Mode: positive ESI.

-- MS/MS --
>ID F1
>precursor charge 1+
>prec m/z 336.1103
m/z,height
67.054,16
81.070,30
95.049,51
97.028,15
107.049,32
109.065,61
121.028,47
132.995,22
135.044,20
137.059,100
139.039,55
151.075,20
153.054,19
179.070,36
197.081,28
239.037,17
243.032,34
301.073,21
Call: Probably not a sample metabolite as such: calcium adduct ion, CaC15H22NO5+. Retention 2.6 min.

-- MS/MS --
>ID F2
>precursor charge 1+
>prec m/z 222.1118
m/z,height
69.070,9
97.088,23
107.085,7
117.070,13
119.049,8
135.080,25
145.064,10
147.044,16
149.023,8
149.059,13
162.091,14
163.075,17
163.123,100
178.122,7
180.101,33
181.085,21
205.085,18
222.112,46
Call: Ion formula C12H16NO3+; adduct and structure open. Retention 2.7 min.
Annotated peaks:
  m/z 69.070 C5H9+
  m/z 107.085 C8H11+
  m/z 117.070 C9H9+
  m/z 119.049 C8H7O+
  m/z 135.080 C9H11O+
  m/z 145.064 C10H9O+
  m/z 147.044 C9H7O2+
  m/z 149.023 C8H5O3+
  m/z 149.059 C9H9O2+
  m/z 162.091 C10H12NO+
  m/z 163.075 C10H11O2+
  m/z 178.122 C11H16NO+
  m/z 180.101 C10H14NO2+
  m/z 181.085 C10H13O3+
  m/z 205.085 C12H13O3+
  m/z 222.112 C12H16NO3+ (precursor)

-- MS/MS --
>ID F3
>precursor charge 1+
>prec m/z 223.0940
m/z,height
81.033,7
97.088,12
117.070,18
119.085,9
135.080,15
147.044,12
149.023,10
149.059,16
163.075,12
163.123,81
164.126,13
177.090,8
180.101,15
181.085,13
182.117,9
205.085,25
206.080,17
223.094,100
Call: Best ion formula, uncertain: C10H16NaO4+. A better scan would help confirm this. Retention 2.7 min.

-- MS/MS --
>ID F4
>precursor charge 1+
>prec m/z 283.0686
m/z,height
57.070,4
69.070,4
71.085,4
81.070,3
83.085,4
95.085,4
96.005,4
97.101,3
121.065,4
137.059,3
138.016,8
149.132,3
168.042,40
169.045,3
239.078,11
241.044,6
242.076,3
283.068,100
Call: Best ion formula, uncertain: C13H12N2NaO4+. Retention 2.7 min.
Annotated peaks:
  m/z 69.070 C5H9+
  m/z 81.070 C6H9+
  m/z 96.005 C2H3NNaO2+
  m/z 121.065 C8H9O+
  m/z 137.059 C8H9O2+
  m/z 138.016 C4H5NNaO3+
  m/z 168.042 C9H7NNaO+
  m/z 239.078 C12H12N2NaO2+
  m/z 283.068 C13H12N2NaO4+ (precursor)

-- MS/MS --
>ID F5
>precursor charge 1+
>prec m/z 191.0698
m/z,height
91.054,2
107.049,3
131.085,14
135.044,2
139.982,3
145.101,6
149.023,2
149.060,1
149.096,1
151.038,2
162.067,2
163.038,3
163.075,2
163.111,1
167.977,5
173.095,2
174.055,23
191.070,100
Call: Ion formula C11H11O3+; adduct and structure open. A better scan would help confirm this. Retention 2.7 min.

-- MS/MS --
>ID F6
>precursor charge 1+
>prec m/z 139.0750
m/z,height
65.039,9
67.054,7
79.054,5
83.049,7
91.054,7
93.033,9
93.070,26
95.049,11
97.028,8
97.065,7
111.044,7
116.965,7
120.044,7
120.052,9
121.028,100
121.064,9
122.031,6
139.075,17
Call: Ion formula C8H11O2+; adduct and structure open. Much of the strong signal is not assigned to this ion. Retention 2.6 min.

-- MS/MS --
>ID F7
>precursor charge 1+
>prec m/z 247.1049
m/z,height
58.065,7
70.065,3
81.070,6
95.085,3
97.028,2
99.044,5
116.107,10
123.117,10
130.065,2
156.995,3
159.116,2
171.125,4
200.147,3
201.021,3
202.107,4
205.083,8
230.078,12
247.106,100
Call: Best ion formula, uncertain: C11H16N2NaO3+. Retention 2.9 min.
Annotated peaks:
  m/z 58.065 C3H8N+
  m/z 70.065 C4H8N+
  m/z 81.070 C6H9+
  m/z 95.085 C7H11+
  m/z 97.028 C5H5O2+
  m/z 99.044 C5H7O2+
  m/z 116.107 C6H14NO+
  m/z 123.117 C9H15+
  m/z 130.065 C9H8N+
  m/z 202.107 C10H15N2NaO+•
  m/z 205.083 C10H14NaO3+
  m/z 230.078 C11H13NNaO3+
  m/z 247.106 C11H16N2NaO3+ (precursor)

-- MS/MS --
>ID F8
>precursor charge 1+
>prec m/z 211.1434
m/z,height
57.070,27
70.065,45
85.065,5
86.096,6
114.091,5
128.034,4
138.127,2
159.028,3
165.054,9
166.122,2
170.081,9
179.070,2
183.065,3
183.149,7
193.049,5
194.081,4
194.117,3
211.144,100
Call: [M+H]+ of C11H18N2O2; a weak lead is Cyclo(proline-leucine), CC(C)CC1NC(=O)C2CCCN2C1=O or something close to it. Retention 2.7 min.
Candidates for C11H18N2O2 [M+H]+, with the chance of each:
  Cyclo(proline-leucine), CC(C)CC1NC(=O)C2CCCN2C1=O, p=0.37
  other, p=0.63
Annotated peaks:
  m/z 57.070 C4H9+
  m/z 70.065 C4H8N+
  m/z 85.065 C5H9O+
  m/z 86.096 C5H12N+
  m/z 114.091 C6H12NO+
  m/z 138.127 C9H16N+
  m/z 166.122 C10H16NO+
  m/z 183.149 C10H19N2O+
  m/z 194.117 C11H16NO2+
  m/z 211.144 C11H19N2O2+ (precursor)

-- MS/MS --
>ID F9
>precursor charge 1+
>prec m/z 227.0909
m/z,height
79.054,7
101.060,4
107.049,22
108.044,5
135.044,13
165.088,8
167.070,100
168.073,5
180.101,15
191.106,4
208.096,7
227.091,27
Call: C11H15O5+; most likely C11H14O5 as [M+H]+. No structure assigned. Retention 2.8 min.
Annotated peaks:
  m/z 79.054 C6H7+
  m/z 101.060 C5H9O2+
  m/z 107.049 C7H7O+
  m/z 135.044 C8H7O2+
  m/z 167.070 C9H11O3+
  m/z 227.091 C11H15O5+ (precursor)

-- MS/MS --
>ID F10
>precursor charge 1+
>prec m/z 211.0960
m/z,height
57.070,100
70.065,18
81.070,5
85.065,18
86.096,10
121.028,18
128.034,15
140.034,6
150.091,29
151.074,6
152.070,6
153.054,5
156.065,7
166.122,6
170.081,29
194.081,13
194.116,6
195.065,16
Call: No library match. No formula scored well. Fragments with one fitting formula: 170.081 C8H12NO3+, 156.065 C7H10NO3+, 152.070 C8H10NO2+, 150.091 C9H12NO+, 140.034 C6H6NO3+, 85.065 C5H9O+, 70.065 C4H8N+, 57.070 C4H9+. Retention 2.8 min.

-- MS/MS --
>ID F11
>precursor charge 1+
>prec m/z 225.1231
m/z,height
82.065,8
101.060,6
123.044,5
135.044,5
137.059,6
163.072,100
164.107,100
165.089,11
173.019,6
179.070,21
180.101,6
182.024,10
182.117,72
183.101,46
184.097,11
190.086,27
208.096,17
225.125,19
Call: Best ion formula, uncertain: C11H17N2O3+. A better scan would help confirm this. Retention 2.9 min.
Annotated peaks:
  m/z 82.065 C5H8N+
  m/z 101.060 C5H9O2+
  m/z 123.044 C7H7O2+
  m/z 135.044 C8H7O2+
  m/z 137.059 C8H9O2+
  m/z 164.107 C10H14NO+
  m/z 179.070 C10H11O3+
  m/z 180.101 C10H14NO2+
  m/z 182.117 C10H16NO2+
  m/z 183.101 C10H15O3+
  m/z 184.097 C9H14NO3+
  m/z 190.086 C11H12NO2+
  m/z 208.096 C11H14NO3+
  m/z 225.125 C11H17N2O3+ (precursor)

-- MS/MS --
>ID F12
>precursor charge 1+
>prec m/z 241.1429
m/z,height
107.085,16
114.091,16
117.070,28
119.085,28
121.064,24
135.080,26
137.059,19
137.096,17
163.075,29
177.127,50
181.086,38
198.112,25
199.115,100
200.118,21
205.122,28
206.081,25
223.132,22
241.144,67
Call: C13H21O4+; most likely C13H20O4 as [M+H]+. No structure assigned. Retention 2.8 min.
Annotated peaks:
  m/z 107.085 C8H11+
  m/z 117.070 C9H9+
  m/z 119.085 C9H11+
  m/z 121.064 C8H9O+
  m/z 135.080 C9H11O+
  m/z 137.059 C8H9O2+
  m/z 137.096 C9H13O+
  m/z 163.075 C10H11O2+
  m/z 177.127 C12H17O+
  m/z 181.086 C10H13O3+
  m/z 205.122 C13H17O2+
  m/z 223.132 C13H19O3+
  m/z 241.144 C13H21O4+ (precursor)

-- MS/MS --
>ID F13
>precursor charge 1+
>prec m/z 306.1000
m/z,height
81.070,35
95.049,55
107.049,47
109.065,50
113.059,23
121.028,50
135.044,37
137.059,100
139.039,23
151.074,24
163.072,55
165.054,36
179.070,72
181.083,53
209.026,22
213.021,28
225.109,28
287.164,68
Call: Best ion formula, uncertain: C12H20NO6S+. This ion alone may not settle the call. Retention 2.9 min.
Annotated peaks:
  m/z 81.070 C6H9+
  m/z 95.049 C6H7O+
  m/z 107.049 C7H7O+
  m/z 109.065 C7H9O+
  m/z 113.059 C6H9O2+
  m/z 121.028 C7H5O2+
  m/z 135.044 C8H7O2+
  m/z 137.059 C8H9O2+
  m/z 139.039 C7H7O3+
  m/z 165.054 C9H9O3+
  m/z 179.070 C10H11O3+
  m/z 209.026 C10H9O3S+
  m/z 213.021 C9H9O4S+

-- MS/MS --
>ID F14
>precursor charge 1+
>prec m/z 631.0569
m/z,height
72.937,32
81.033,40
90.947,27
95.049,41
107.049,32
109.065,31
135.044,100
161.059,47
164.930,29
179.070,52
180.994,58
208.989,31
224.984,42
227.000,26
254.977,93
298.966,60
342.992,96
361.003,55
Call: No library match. No formula scored well. Fragments with one fitting formula: 109.065 C7H9O+, 107.049 C7H7O+, 95.049 C6H7O+, 81.033 C5H5O+. Retention 2.9 min.

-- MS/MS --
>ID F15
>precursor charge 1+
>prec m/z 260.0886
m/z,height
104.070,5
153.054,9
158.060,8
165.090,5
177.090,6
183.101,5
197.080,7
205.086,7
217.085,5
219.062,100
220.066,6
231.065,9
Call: Best ion formula, uncertain: C12H15NNaO4+. A better scan would help confirm this. Retention 2.6 min.
Candidates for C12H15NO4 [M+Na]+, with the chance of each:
  Ethopabate, CCOc1cc(NC(C)=O)ccc1C(=O)OC, p=0.18
  other, p=0.82
Annotated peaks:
  m/z 104.070 C4H10NO2+
  m/z 153.054 C8H9O3+
  m/z 158.060 C10H8NO+
  m/z 165.090 C10H13O2+
  m/z 177.090 C11H13O2+
  m/z 183.101 C10H15O3+
  m/z 197.080 C10H13O4+
  m/z 205.086 C12H13O3+
  m/z 219.062 C10H12NaO4+

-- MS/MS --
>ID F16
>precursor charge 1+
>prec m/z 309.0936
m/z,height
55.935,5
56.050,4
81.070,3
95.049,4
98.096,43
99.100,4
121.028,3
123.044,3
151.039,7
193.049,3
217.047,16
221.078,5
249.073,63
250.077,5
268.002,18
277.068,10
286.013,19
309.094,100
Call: C13H18NaO7+; most likely C13H18O7 as [M+Na]+. No structure assigned. Retention 2.7 min.
Annotated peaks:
  m/z 81.070 C6H9+
  m/z 95.049 C6H7O+
  m/z 121.028 C7H5O2+
  m/z 123.044 C7H7O2+
  m/z 151.039 C8H7O3+
  m/z 193.049 C10H9O4+
  m/z 217.047 C10H10NaO4+
  m/z 221.078 C10H14NaO4+
  m/z 249.073 C11H14NaO5+
  m/z 277.068 C12H14NaO6+
  m/z 309.094 C13H18NaO7+ (precursor)

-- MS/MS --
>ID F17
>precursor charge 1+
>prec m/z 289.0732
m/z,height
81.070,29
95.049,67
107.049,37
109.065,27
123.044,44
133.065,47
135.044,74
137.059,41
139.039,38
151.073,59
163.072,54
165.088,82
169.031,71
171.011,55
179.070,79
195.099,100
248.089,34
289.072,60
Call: Best ion formula, uncertain: C12H17O6S+. A better scan would help confirm this. Retention 2.9 min.
Annotated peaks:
  m/z 81.070 C6H9+
  m/z 95.049 C6H7O+
  m/z 107.049 C7H7O+
  m/z 109.065 C7H9O+
  m/z 123.044 C7H7O2+
  m/z 133.065 C9H9O+
  m/z 135.044 C8H7O2+
  m/z 137.059 C8H9O2+
  m/z 139.039 C7H7O3+
  m/z 169.031 C8H9O2S+
  m/z 171.011 C7H7O3S+
  m/z 179.070 C10H11O3+
  m/z 289.072 C12H17O6S+ (precursor)

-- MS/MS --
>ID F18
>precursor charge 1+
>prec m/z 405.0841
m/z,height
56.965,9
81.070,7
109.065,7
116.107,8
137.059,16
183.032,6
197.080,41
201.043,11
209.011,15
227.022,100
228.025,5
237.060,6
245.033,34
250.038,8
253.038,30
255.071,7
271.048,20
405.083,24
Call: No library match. No formula scored well. Fragments with one fitting formula: 116.107 C6H14NO+, 109.065 C7H9O+, 81.070 C6H9+. Retention 2.6 min.

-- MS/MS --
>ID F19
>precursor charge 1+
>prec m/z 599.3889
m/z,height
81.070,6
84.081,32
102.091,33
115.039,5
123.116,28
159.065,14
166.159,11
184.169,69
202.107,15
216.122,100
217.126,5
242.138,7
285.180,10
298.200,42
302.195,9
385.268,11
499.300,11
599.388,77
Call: Best ion formula, uncertain: C31H55N2O9+. Retention 2.8 min.
Annotated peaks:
  m/z 81.070 C6H9+
  m/z 84.081 C5H10N+
  m/z 102.091 C5H12NO+
  m/z 115.039 C5H7O3+
  m/z 123.116 C9H15+
  m/z 159.065 C7H11O4+
  m/z 166.159 C11H20N+
  m/z 184.169 C11H22NO+
  m/z 202.107 C9H16NO4+
  m/z 216.122 C10H18NO4+
  m/z 242.138 C12H20NO4+
  m/z 285.180 C14H25N2O4+
  m/z 298.200 C16H28NO4+
  m/z 302.195 C15H28NO5+
  m/z 385.268 C20H37N2O5+
  m/z 499.300 C25H43N2O8+
  m/z 599.388 C31H55N2O9+ (precursor)

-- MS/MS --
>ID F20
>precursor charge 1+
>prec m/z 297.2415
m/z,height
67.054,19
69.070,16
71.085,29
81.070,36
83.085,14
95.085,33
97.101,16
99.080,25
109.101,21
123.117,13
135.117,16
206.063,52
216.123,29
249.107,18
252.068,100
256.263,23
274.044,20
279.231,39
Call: Ion formula C18H33O3+; adduct and structure open. Retention 2.8 min.
Annotated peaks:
  m/z 67.054 C5H7+
  m/z 69.070 C5H9+
  m/z 71.085 C5H11+
  m/z 81.070 C6H9+
  m/z 83.085 C6H11+
  m/z 95.085 C7H11+
  m/z 97.101 C7H13+
  m/z 99.080 C6H11O+
  m/z 109.101 C8H13+
  m/z 123.117 C9H15+
  m/z 135.117 C10H15+
  m/z 279.231 C18H31O2+

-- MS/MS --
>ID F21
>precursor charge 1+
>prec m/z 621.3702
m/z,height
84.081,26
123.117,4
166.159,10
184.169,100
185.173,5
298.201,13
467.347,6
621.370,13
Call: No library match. No formula scored well. Fragments with one fitting formula: 166.159 C11H20N+, 84.081 C5H10N+. Retention 2.8 min.

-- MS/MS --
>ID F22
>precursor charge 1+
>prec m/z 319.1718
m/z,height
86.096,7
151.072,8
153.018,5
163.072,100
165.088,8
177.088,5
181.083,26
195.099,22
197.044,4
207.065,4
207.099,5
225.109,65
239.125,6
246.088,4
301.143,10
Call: [M+H]+ of C11H22N6O5; a weak lead is COCN(CO)c1nc(NCO)nc(N(COC)COC)n1 or something close to it. Retention 2.9 min.
Candidates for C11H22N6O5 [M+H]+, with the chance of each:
  COCN(CO)c1nc(NCO)nc(N(COC)COC)n1, p=0.30
  COCNc1nc(N(CO)COC)nc(N(CO)COC)n1, p=0.24
  other, p=0.46
Annotated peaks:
  m/z 86.096 C5H12N+
  m/z 153.018 C7H5O4+
  m/z 163.072 C6H7N6+
  m/z 165.088 C6H9N6+
  m/z 207.099 C8H11N6O+
  m/z 225.109 C8H13N6O2+
  m/z 239.125 C9H15N6O2+

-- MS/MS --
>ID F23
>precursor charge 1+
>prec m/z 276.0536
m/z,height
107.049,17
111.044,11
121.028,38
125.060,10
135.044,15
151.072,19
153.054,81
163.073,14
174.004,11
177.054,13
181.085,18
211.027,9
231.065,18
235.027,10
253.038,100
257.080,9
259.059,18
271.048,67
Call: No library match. No formula scored well. Fragments with one fitting formula: 153.054 C8H9O3+, 125.060 C7H9O2+, 111.044 C6H7O2+, 107.049 C7H7O+. Retention 2.6 min.

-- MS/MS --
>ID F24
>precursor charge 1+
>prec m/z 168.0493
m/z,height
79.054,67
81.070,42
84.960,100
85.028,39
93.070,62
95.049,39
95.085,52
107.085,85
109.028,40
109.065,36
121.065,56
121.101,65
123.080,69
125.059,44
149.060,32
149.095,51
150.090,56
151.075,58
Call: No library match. No formula scored well. Fragments with one fitting formula: 121.065 C8H9O+, 109.065 C7H9O+, 95.049 C6H7O+, 93.070 C7H9+, 81.070 C6H9+, 79.054 C6H7+. Retention 2.7 min.

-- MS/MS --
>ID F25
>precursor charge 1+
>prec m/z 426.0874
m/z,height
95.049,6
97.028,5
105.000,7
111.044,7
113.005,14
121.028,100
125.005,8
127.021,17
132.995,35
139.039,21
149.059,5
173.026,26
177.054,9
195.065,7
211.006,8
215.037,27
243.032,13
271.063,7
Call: C15H24NO9S2+; most likely C15H20O9S2 as [M+NH4]+. No structure assigned. Retention 2.9 min.
Annotated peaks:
  m/z 95.049 C6H7O+
  m/z 97.028 C5H5O2+
  m/z 105.000 C3H5O2S+
  m/z 111.044 C6H7O2+
  m/z 113.005 C5H5OS+
  m/z 121.028 C7H5O2+
  m/z 125.005 C6H5OS+
  m/z 127.021 C6H7OS+
  m/z 132.995 C4H5O3S+
  m/z 139.039 C7H7O3+
  m/z 149.059 C9H9O2+
  m/z 173.026 C7H9O3S+
  m/z 177.054 C10H9O3+
  m/z 195.065 C10H11O4+
  m/z 211.006 C9H7O4S+
  m/z 215.037 C9H11O4S+
  m/z 243.032 C10H11O5S+
  m/z 271.063 C12H15O5S+

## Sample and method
Source: Alternaria
Acquired on: Q Exactive
Study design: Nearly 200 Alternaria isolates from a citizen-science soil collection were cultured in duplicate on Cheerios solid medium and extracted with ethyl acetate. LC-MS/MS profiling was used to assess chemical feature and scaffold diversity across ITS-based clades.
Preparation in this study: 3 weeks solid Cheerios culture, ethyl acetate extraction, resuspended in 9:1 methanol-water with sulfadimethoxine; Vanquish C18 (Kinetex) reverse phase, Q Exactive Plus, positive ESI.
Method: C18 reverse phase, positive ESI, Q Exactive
Time: 3 weeks
Extract: ethyl acetate
Material: fungal culture extract
Data set: Chemical and Genetic Fungal Diversity
Repository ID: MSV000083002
